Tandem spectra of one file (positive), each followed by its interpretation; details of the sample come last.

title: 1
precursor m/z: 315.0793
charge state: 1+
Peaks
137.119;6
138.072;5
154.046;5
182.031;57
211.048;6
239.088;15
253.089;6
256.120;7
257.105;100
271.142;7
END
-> Tentative composition C10H16N2NaO8+. A better scan would help confirm this. Much of the strong signal is not assigned to this ion. RT 2.5 min.

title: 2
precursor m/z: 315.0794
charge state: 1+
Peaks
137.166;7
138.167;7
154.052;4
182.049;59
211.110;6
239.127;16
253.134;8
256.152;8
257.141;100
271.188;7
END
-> Tentative composition C10H16N2NaO8+. A better scan would help confirm this. Much of the strong signal is not assigned to this ion. RT 2.6 min.

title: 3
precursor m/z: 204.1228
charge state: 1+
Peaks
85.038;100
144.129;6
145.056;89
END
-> Composition C9H18NO4+; not identified further. A better scan would help confirm this. RT 2.6 min.

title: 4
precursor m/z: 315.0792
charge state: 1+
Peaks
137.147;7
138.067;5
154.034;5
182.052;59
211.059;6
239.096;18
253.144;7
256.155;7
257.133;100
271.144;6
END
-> Tentative composition C10H16N2NaO8+. A better scan would help confirm this. Much of the strong signal is not assigned to this ion. RT 2.6 min.

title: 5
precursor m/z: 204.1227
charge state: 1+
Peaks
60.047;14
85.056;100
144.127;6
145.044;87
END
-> Tentative composition C9H18NO4+. A better scan would help confirm this. Much of the strong signal is not assigned to this ion. RT 2.6 min.

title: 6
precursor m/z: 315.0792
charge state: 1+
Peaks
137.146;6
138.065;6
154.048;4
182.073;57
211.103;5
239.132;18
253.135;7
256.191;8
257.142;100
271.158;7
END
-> Tentative composition C10H16N2NaO8+. A better scan would help confirm this. Much of the strong signal is not assigned to this ion. RT 2.6 min.

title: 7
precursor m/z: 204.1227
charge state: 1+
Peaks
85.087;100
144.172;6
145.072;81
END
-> Tentative composition C9H18NO4+. A better scan would help confirm this. RT 2.6 min.

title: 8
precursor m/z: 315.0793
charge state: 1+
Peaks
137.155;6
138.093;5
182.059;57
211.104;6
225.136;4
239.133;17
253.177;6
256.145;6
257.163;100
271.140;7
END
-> Tentative composition C10H16N2NaO8+. A better scan would help confirm this. Much of the strong signal is not assigned to this ion. RT 2.6 min.

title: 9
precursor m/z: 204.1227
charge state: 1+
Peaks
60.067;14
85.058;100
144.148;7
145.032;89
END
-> Tentative composition C9H18NO4+. A better scan would help confirm this. Much of the strong signal is not assigned to this ion. RT 2.6 min.

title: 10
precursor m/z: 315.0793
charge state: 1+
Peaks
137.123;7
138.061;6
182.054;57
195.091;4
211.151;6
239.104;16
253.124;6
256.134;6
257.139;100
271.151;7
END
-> Tentative composition C10H16N2NaO8+. A better scan would help confirm this. Much of the strong signal is not assigned to this ion. RT 2.6 min.

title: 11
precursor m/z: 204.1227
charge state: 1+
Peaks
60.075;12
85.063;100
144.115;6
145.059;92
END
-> Tentative composition C9H18NO4+. A better scan would help confirm this. Much of the strong signal is not assigned to this ion. RT 2.6 min.

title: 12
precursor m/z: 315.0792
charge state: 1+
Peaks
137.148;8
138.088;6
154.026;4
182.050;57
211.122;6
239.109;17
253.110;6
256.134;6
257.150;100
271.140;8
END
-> Tentative composition C10H16N2NaO8+. A better scan would help confirm this. Much of the strong signal is not assigned to this ion. RT 2.6 min.

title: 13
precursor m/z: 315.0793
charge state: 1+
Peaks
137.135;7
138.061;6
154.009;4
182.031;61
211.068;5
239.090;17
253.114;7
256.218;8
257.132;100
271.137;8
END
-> Tentative composition C10H16N2NaO8+. A better scan would help confirm this. Much of the strong signal is not assigned to this ion. RT 2.7 min.

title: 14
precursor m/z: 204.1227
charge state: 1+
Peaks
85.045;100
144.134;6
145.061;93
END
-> Tentative composition C9H18NO4+. A better scan would help confirm this. Much of the strong signal is not assigned to this ion. RT 2.7 min.

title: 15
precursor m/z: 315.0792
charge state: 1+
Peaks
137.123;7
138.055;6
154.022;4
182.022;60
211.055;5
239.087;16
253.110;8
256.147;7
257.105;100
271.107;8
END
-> Tentative composition C10H16N2NaO8+. A better scan would help confirm this. Much of the strong signal is not assigned to this ion. RT 2.7 min.

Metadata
Source: Homo sapiens
Acquired on: LTQ Orbitrap Velos (Thermo Scientific)
Study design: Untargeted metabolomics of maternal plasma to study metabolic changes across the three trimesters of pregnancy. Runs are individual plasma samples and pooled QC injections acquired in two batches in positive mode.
Material: maternal plasma
Data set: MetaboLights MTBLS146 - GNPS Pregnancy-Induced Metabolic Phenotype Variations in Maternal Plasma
Tags: Homo sapiens
